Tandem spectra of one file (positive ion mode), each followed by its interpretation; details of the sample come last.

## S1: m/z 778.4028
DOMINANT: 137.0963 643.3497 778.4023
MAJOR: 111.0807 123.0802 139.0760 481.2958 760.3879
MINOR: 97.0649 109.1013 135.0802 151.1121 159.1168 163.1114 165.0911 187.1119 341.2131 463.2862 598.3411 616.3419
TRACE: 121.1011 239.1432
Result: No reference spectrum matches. Formula: undetermined. Mass differences fit C6H12O6 to 598.3411. Small ions: 159.1168 C12H15+, 151.1121 C10H15O+, 139.0760 C8H11O2+, 137.0963 C9H13O+, 111.0807 C7H11O+, 109.1013 C8H13+, 97.0649 C6H9O+. It comes off at 2.4 min.

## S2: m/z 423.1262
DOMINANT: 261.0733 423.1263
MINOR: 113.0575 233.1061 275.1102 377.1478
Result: Ion C18H24NaO10+, likely [M+Na]+ of C18H24O10; structure open. Another ion of the same compound would help confirm this. It comes off at 2.4 min.
Assigned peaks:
113.0575 C4H10NaO2+
261.0733 C12H14NaO5+ (loss of C6H10O5)
275.1102 C10H20NaO7+ (loss of C8H4O3)
423.1263 C18H24NaO10+ (precursor)

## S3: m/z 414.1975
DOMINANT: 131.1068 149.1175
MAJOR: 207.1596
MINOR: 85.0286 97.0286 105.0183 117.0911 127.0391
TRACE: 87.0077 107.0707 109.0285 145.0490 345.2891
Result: Tentative composition C16H32NO11+. The call may need more than this one scan. It comes off at 2.1 min.
Assigned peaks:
85.0286 C4H5O2+
87.0077 C3H3O3+
97.0286 C5H5O2+
105.0183 C3H5O4+
117.0911 C6H13O2+
127.0391 C6H7O3+
131.1068 C7H15O2+
145.0490 C6H9O4+
149.1175 C7H17O3+
207.1596 C10H23O4+

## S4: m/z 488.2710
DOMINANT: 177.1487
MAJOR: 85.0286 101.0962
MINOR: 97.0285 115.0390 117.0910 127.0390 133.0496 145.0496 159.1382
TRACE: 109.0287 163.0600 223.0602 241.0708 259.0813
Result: Tentative composition C20H42NO12+. It comes off at 2.3 min.
Assigned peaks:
85.0286 C4H5O2+
97.0285 C5H5O2+
101.0962 C6H13O+
115.0390 C5H7O3+
117.0910 C6H13O2+
127.0390 C6H7O3+
133.0496 C5H9O4+
145.0496 C6H9O4+
159.1382 C9H19O2+
177.1487 C9H21O3+

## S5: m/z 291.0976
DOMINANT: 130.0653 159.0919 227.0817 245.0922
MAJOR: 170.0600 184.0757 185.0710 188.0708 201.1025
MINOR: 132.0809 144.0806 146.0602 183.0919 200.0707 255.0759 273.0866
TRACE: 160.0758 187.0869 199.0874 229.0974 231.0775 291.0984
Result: [M+H]+ of C14H14N2O5; best candidate, uncertain: Malonyltryptophan, O=C(O)CC(=O)NC(Cc1c[nH]c2ccccc12)C(=O)O. Class: Carboxylic acids and derivatives. It comes off at 2.5 min.
Assigned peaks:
130.0653 C9H8N+ (loss of C5H7NO5)
132.0809 C9H10N+ (loss of C5H5NO5)
144.0806 C10H10N+ (loss of C4H5NO5)
146.0602 C9H8NO+ (loss of C5H7NO4)
159.0919 C10H11N2+ (loss of C4H4O5)
170.0600 C11H8NO+ (loss of C3H7NO4)
183.0919 C12H11N2+ (loss of C2H4O5)
184.0757 C12H10NO+ (loss of C2H5NO4)
185.0710 C11H9N2O+ (loss of C3H6O4)
187.0869 C11H11N2O+ (loss of C3H4O4)
188.0708 C11H10NO2+ (loss of C3H5NO3)
199.0874 C12H11N2O+ (loss of C2H4O4)
200.0707 C12H10NO2+ (loss of C2H5NO3)
201.1025 C12H13N2O+ (loss of C2H2O4)
227.0817 C13H11N2O2+ (loss of CH2O2 + H2O)
245.0922 C13H13N2O3+ (loss of CH2O2)
255.0759 C14H11N2O3+ (loss of 2 H2O)
273.0866 C14H13N2O4+ (loss of H2O)
291.0984 C14H15N2O5+ (precursor)
Chance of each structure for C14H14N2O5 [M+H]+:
Malonyltryptophan, O=C(O)CC(=O)NC(Cc1c[nH]c2ccccc12)C(=O)O, p=68%
not listed, p=32%

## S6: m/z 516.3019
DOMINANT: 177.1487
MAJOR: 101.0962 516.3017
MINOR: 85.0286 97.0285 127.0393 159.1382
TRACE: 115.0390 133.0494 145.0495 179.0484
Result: Ion C22H46NO12+, likely [M+NH4]+ of C22H42O12; structure open. It comes off at 2.3 min.
Assigned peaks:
85.0286 C4H5O2+
97.0285 C5H5O2+
101.0962 C6H13O+
115.0390 C5H7O3+
127.0393 C6H7O3+
145.0495 C6H9O4+
159.1382 C9H19O2+
177.1487 C9H21O3+
516.3017 C22H46NO12+ (precursor)

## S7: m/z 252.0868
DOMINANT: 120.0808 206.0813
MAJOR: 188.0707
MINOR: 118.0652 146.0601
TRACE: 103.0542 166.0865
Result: Likely n-carboxyacetyl-d-phenylalanine, O=C(O)CC(=O)NC(Cc1ccccc1)C(=O)O (C12H13NO5, [M+H]+). Class: Carboxylic acids and derivatives. It comes off at 2.2 min.
Assigned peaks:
118.0652 C8H8N+ (loss of C4H6O5)
120.0808 C8H10N+ phenylalanine immonium
146.0601 C9H8NO+ (loss of C3H6O4)
188.0707 C11H10NO2+ (loss of CH2O2 + H2O)
206.0813 C11H12NO3+ (loss of CH2O2)
Chance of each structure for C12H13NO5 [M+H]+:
n-carboxyacetyl-d-phenylalanine, O=C(O)CC(=O)NC(Cc1ccccc1)C(=O)O, p=75%
not listed, p=25%

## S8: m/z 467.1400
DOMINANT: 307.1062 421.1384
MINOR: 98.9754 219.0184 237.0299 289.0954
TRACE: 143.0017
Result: Reads as metal adduct ion. It comes off at 2.0 min.

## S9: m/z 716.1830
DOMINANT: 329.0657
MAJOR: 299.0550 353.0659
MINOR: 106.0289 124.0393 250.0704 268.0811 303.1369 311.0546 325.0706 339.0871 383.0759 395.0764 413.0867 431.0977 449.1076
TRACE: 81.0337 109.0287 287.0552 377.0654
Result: Ion C33H34NO17+, likely [M+H]+ of C33H33NO17; structure open. Class: Flavonoids. It comes off at 2.2 min.
Assigned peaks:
106.0289 C6H4NO+
124.0393 C6H6NO2+
250.0704 C12H12NO5+
268.0811 C12H14NO6+
299.0550 C16H11O6+
311.0546 C17H11O6+
325.0706 C18H13O6+
329.0657 C17H13O7+
339.0871 C19H15O6+
353.0659 C19H13O7+
377.0654 C21H13O7+
383.0759 C20H15O8+
395.0764 C21H15O8+
413.0867 C21H17O9+
431.0977 C21H19O10+
449.1076 C21H21O11+

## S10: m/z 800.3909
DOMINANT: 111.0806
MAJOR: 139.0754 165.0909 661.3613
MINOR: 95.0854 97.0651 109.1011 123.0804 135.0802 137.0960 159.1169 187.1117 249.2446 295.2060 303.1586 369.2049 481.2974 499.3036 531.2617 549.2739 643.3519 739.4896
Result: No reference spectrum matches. Formula: undetermined. Small ions: 159.1169 C12H15+, 137.0960 C9H13O+, 123.0804 C8H11O+, 111.0806 C7H11O+, 109.1011 C8H13+, 97.0651 C6H9O+, 95.0854 C7H11+. It comes off at 2.3 min.

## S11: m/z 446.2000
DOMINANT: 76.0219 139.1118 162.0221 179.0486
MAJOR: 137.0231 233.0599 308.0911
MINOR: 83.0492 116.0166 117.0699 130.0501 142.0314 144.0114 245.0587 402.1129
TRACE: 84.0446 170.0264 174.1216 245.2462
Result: Tentative composition C18H33NNaO10+. Another ion of the same compound would help confirm this. It comes off at 2.4 min.
Assigned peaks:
83.0492 C5H7O+
117.0699 C9H9+
130.0501 C5H8NO3+
137.0231 C7H5O3+
139.1118 C9H15O+
179.0486 C13H7O+
233.0599 C16H9O2+

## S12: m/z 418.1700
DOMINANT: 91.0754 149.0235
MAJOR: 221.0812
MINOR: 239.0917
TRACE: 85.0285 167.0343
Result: Ion C18H28NO10+, likely [M+NH4]+ of C18H24O10; structure open. It comes off at 2.4 min.
Assigned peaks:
91.0754 C4H11O2+
149.0235 C8H5O3+
221.0812 C12H13O4+ (loss of C6H15NO6)
239.0917 C12H15O5+ (loss of C6H13NO5)

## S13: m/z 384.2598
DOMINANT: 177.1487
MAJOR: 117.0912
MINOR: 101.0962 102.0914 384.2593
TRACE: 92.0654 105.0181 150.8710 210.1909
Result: Tentative composition C17H38NO8+. It comes off at 2.4 min.
Assigned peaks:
101.0962 C6H13O+
105.0181 C3H5O4+
117.0912 C6H13O2+
177.1487 C9H21O3+
384.2593 C17H38NO8+ (precursor)

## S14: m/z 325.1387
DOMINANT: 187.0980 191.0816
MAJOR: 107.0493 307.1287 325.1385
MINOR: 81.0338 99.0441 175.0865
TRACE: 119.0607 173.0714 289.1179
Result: [M+H]+ of C15H20N2O6; best candidate, uncertain: Quinoxalinedione + 2Methyl +, Cc1cc2[nH]c(=O)c(=O)n(CC(O)C(O)C(O)CO)c2cc1C. This scan alone may not settle the call. It comes off at 2.1 min.
Assigned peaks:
81.0338 C5H5O+
99.0441 C5H7O2+
107.0493 C7H7O+
175.0865 C10H11N2O+ (loss of C5H10O5)
191.0816 C10H11N2O2+ (loss of C5H10O4)
307.1287 C15H19N2O5+ (loss of H2O)
325.1385 C15H21N2O6+ (precursor)
Chance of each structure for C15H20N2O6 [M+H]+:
Quinoxalinedione + 2Methyl +, Cc1cc2[nH]c(=O)c(=O)n(CC(O)C(O)C(O)CO)c2cc1C, p=62%
not listed, p=38%

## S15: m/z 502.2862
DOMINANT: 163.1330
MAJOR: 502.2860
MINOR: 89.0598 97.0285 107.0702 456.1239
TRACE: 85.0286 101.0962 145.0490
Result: Tentative composition C21H44NO12+. It comes off at 2.2 min.
Assigned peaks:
85.0286 C4H5O2+
89.0598 C4H9O2+
97.0285 C5H5O2+
107.0702 C4H11O3+
163.1330 C8H19O3+
502.2860 C21H44NO12+ (precursor)

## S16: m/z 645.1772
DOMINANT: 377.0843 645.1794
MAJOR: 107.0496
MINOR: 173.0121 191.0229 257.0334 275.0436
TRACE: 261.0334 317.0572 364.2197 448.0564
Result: Tentative composition C29H34NaO15+. It comes off at 2.1 min.
Assigned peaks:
107.0496 C7H7O+
377.0843 C16H18NaO9+
645.1794 C29H34NaO15+ (precursor)

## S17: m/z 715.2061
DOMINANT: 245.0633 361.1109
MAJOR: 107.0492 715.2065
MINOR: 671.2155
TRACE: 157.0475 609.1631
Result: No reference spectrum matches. Tentative formulas, best first: C29H40NaO19+, score 0.69. Top candidate: [M+Na]+ of C29H40O19. If C29H40NaO19+: peaks explained: 671.2155 C28H40NaO17+, 361.1109 C13H22NaO10+, 245.0633 C8H14NaO7+, 107.0492 C7H7O+. It comes off at 2.4 min.

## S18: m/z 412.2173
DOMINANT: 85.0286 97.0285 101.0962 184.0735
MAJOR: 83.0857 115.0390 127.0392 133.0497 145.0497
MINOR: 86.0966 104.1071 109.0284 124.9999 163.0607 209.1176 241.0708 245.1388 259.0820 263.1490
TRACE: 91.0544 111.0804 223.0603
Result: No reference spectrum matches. Formula: undetermined. Small ions: 145.0497 C6H9O4+, 133.0497 C5H9O4+, 127.0392 C6H7O3+, 115.0390 C5H7O3+, 109.0284 C6H5O2+, 104.1071 C5H14NO+, 101.0962 C6H13O+, 97.0285 C5H5O2+, 86.0966 C5H12N+, 85.0286 C4H5O2+, 83.0857 C6H11+. It comes off at 2.1 min.

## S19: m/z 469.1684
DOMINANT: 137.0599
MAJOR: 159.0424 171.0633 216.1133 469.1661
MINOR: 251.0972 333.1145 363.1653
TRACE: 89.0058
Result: Likely CCC(C)(O)C(O)C(=O)OCc1ccc(OC2OC(CO)C(O)C(O)C2O)c(OC)c1 or a close isomer (C20H30O11, [M+Na]+). Class: Organooxygen compounds. It comes off at 2.1 min.
Assigned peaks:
137.0599 C8H9O2+
159.0424 C8H8NaO2+
171.0633 C6H12NaO4+
333.1145 C12H22NaO9+ (loss of C8H8O2)
363.1653 C16H27O9+ (loss of C4H3NaO2)
469.1661 C20H30NaO11+ (precursor)
Chance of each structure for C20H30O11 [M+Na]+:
CCC(C)(O)C(O)C(=O)OCc1ccc(OC2OC(CO)C(O)C(O)C2O)c(OC)c1, p=22%
not listed, p=78%

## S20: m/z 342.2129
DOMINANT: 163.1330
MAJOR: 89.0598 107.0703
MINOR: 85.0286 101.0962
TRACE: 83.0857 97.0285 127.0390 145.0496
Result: Likely CCCCOCCOCCOC1OC(CO)C(O)C(O)C1O or a close isomer (C14H28O8, [M+NH4]+). Class: Organooxygen compounds. It comes off at 2.2 min.
Assigned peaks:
85.0286 C4H5O2+
89.0598 C4H9O2+
101.0962 C6H13O+
107.0703 C4H11O3+
163.1330 C8H19O3+ (loss of C6H13NO5)
Chance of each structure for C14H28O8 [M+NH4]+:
CCCCOCCOCCOC1OC(CO)C(O)C(O)C1O, p=74%
not listed, p=26%

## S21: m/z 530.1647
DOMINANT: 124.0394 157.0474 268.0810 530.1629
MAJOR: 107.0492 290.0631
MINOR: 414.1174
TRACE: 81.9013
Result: Tentative composition C24H29NNaO11+. It comes off at 2.5 min.
Assigned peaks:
107.0492 C7H7O+
124.0394 C6H6NO2+
157.0474 C5H10NaO4+
268.0810 C12H14NO6+
290.0631 C12H13NNaO6+
530.1629 C24H29NNaO11+ (precursor)

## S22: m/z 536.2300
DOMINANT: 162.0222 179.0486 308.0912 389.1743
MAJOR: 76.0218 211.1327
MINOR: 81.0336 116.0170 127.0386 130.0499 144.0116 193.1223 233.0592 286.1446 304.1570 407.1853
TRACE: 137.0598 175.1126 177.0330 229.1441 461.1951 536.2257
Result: Ion C22H38N3O10S+, likely [M+H]+ of C22H37N3O10S; structure open. Class: Carboxylic acids and derivatives. It comes off at 2.3 min.
Assigned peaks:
76.0218 C2H6NS+
81.0336 C5H5O+
116.0170 C4H6NOS+
127.0386 C6H7O3+
130.0499 C5H8NO3+
137.0598 C8H9O2+
144.0116 C5H6NO2S+
162.0222 C5H8NO3S+
175.1126 C12H15O+
193.1223 C12H17O2+
211.1327 C12H19O3+
229.1441 C12H21O4+
304.1570 C14H26NO4S+
308.0912 C10H18N3O6S+
389.1743 C17H29N2O6S+ (loss of C5H9NO4)
407.1853 C17H31N2O7S+ (loss of C5H7NO3)
461.1951 C20H33N2O8S+ (loss of C2H5NO2)
536.2257 C22H38N3O10S+ (precursor)

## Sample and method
Species: Cucumis melo
Acquired on: Q Exactive
Time: 5 days
Treatment: uninoculated control
Material: root, start section
Title: bacterized roots
